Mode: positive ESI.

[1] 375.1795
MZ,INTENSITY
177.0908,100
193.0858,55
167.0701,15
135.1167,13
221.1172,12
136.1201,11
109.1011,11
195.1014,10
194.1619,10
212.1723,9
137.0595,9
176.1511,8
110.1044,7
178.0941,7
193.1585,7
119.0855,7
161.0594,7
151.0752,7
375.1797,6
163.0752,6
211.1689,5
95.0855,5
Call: Ion C21H27O6+, likely [M+H]+ of C21H26O6; structure open. Confidence 0.77. Elutes at 3.5 min.
Ranked candidates for C21H26O6 [M+H]+: Hexahydrocurcumin, COc1cc(CCC(=O)CC(O)CCc2ccc(O)c(OC)c2)ccc1O, p=0.05; CC=Cc1cc(OC)c(O)c(C(CO)Cc2cc(OC)c(O)c(OC)c2)c1, p=0.04; COc1cc(C2Oc3c(OC)cc(CCCO)cc3C2C)cc(OC)c1O (in silico), p=0.04; something else, p=0.87
Annotated peaks: 375.1797: C21H27O6+ (precursor); 221.1172: C13H17O3+ (loss of C8H10O3); 211.1689: C13H23O2+ (loss of C8H4O4); 195.1014: C11H15O3+ (loss of C10H12O3); 193.1585: C13H21O+ (loss of C8H6O5); 193.0858: C11H13O3+ (loss of C10H14O3); 177.0908: C11H13O2+ (loss of C10H14O4); 167.0701: C9H11O3+; 163.0752: C10H11O2+; 161.0594: C10H9O2+; 151.0752: C9H11O2+; 137.0595: C8H9O2+; 135.1167: C10H15+; 119.0855: C9H11+; 109.1011: C8H13+; 95.0855: C7H11+

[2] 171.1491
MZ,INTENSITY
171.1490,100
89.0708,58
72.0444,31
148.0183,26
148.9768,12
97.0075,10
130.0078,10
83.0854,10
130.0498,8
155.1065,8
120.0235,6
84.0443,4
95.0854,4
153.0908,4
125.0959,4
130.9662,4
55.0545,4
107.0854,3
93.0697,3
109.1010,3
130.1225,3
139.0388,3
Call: [M+H]+ of C9H18N2O; a weak lead is 3-Cyclohexyl-1,1-dimethylurea, CN(C)C(=O)NC1CCCCC1 or something close to it. Confidence 0.56. Elutes at 3.5 min.
Ranked candidates for C9H18N2O [M+H]+: 3-Cyclohexyl-1,1-dimethylurea, CN(C)C(=O)NC1CCCCC1, p=0.47; something else, p=0.53
Annotated peaks: 171.1490: C9H19N2O+ (precursor); 130.1225: C7H16NO+ (loss of C2H3N); 125.0959: C8H13O+ (loss of CH6N2); 109.1010: C8H13+ (loss of CH6N2O); 107.0854: C8H11+ (loss of CH8N2O); 95.0854: C7H11+ (loss of C2H8N2O); 93.0697: C7H9+ (loss of C2H10N2O); 89.0708: C3H9N2O+ (loss of C6H10); 84.0443: C4H6NO+ (loss of C5H13N); 83.0854: C6H11+ (loss of C3H8N2O); 72.0444: C3H6NO+ (loss of C6H13N); 55.0545: C4H7+ (loss of C5H12N2O)

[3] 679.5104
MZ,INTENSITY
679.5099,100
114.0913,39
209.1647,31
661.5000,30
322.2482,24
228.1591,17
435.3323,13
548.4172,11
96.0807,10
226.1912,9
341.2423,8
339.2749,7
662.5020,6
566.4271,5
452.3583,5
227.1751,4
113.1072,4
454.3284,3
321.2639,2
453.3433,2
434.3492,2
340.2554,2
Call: Ion formula probably C36H67N6O6+. A better scan would help confirm this. Confidence 0.54. Elutes at 3.6 min.
Annotated peaks: 679.5099: C36H67N6O6+ (precursor); 661.5000: C36H65N6O5+ (loss of H2O); 566.4271: C30H56N5O5+ (loss of C6H11NO); 548.4172: C30H54N5O4+ (loss of C6H13NO2); 453.3433: C24H45N4O4+; 452.3583: C24H46N5O3+; 435.3323: C24H43N4O3+; 434.3492: C24H44N5O2+; 341.2423: C18H33N2O4+; 340.2554: C13H34N5O5+; 339.2749: C18H35N4O2+; 322.2482: C18H32N3O2+; 228.1591: C12H22NO3+; 227.1751: C12H23N2O2+; 226.1912: C12H24N3O+; 209.1647: C12H21N2O+; 114.0913: C6H12NO+; 113.1072: C6H13N2+; 96.0807: C6H10N+

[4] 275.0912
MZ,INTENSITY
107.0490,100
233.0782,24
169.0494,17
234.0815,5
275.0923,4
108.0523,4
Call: Likely phloretin, O=C(CCc1ccc(O)cc1)c1c(O)cc(O)cc1O (C15H14O5, [M+H]+). Confidence 0.90. Elutes at 3.6 min.
Ranked candidates for C15H14O5 [M+H]+: phloretin, O=C(CCc1ccc(O)cc1)c1c(O)cc(O)cc1O, p=0.90; something else, p=0.10
Annotated peaks: 275.0923: C15H15O5+ (precursor); 169.0494: C8H9O4+ (*CC(=O)c1c(O)cc(O)cc1O); 107.0490: C7H7O+ hydroxybenzyl

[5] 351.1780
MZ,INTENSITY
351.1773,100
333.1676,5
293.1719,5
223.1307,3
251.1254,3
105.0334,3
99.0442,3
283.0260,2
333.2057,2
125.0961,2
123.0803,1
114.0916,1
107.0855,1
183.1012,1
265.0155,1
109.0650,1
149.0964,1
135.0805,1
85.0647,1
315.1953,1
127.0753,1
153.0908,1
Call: Ion formula probably C17H28NaO6+. Confidence 0.63. Elutes at 3.6 min.
Annotated peaks: 351.1773: C17H28NaO6+ (precursor); 333.1676: C17H26NaO5+ (loss of H2O); 293.1719: C15H26NaO4+ (loss of C2H2O2); 251.1254: C12H20NaO4+ (loss of C5H8O2); 223.1307: C11H20NaO3+ (loss of C6H8O3); 183.1012: C10H15O3+ (loss of C7H13NaO3); 153.0908: C9H13O2+ (loss of C8H15NaO4); 149.0964: C10H13O+; 135.0805: C9H11O+; 127.0753: C7H11O2+; 125.0961: C8H13O+; 123.0803: C8H11O+; 109.0650: C7H9O+; 107.0855: C8H11+; 105.0334: C7H5O+; 99.0442: C5H7O2+; 85.0647: C5H9O+

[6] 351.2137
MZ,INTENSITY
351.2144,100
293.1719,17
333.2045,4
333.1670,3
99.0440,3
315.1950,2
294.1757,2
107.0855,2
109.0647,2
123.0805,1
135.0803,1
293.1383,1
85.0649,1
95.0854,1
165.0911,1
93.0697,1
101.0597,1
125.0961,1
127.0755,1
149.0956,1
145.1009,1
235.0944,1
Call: Ion formula probably C18H32NaO5+. Confidence 0.59. Elutes at 3.7 min.
Annotated peaks: 351.2144: C18H32NaO5+ (precursor); 333.2045: C18H30NaO4+ (loss of H2O); 293.1719: C15H26NaO4+ (loss of C3H6O); 235.0944: C11H16NaO4+ (loss of C7H16O); 165.0911: C10H13O2+ (loss of C8H19NaO3); 149.0956: C10H13O+; 145.1009: C11H13+; 135.0803: C9H11O+; 127.0755: C7H11O2+; 125.0961: C8H13O+; 123.0805: C8H11O+; 109.0647: C7H9O+; 107.0855: C8H11+; 101.0597: C5H9O2+; 99.0440: C5H7O2+; 95.0854: C7H11+; 93.0697: C7H9+; 85.0649: C5H9O+

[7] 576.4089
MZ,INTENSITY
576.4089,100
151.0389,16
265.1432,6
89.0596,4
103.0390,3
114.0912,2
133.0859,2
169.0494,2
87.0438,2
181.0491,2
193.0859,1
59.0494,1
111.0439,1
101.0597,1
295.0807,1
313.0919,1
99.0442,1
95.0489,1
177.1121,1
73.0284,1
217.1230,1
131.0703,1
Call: Ion C29H55N5NaO5+, likely [M+Na]+ of C29H55N5O5; structure open. Another ion of the same compound would help confirm this. Confidence 0.84. Elutes at 3.7 min.
Annotated peaks: 576.4089: C29H55N5NaO5+ (precursor); 265.1432: C15H21O4+; 193.0859: C11H13O3+; 169.0494: C8H9O4+; 151.0389: C8H7O3+; 114.0912: C6H12NO+; 111.0439: C6H7O2+; 103.0390: C4H7O3+; 101.0597: C5H9O2+; 99.0442: C5H7O2+; 95.0489: C6H7O+; 87.0438: C4H7O2+; 73.0284: C3H5O2+; 59.0494: C3H7O+

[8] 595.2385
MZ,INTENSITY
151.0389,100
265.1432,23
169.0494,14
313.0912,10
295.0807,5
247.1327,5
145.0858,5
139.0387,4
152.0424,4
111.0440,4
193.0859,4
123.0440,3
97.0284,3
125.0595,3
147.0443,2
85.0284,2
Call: Ion formula probably C29H39O13+. Confidence 0.81. Elutes at 3.8 min.
Annotated peaks: 313.0912: C14H17O8+; 295.0807: C14H15O7+; 265.1432: C15H21O4+; 247.1327: C15H19O3+; 169.0494: C8H9O4+; 151.0389: C8H7O3+; 145.0858: C7H13O3+; 139.0387: C7H7O3+

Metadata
Source given for the study: built environment
Mass spectrometer: Q Exactive
Surface location: floor_Office
Setting: research building
Material: linoleum surface swab
Extract: 50% ethanol
Method: C18 positive ESI Q Exactive Plus
Study: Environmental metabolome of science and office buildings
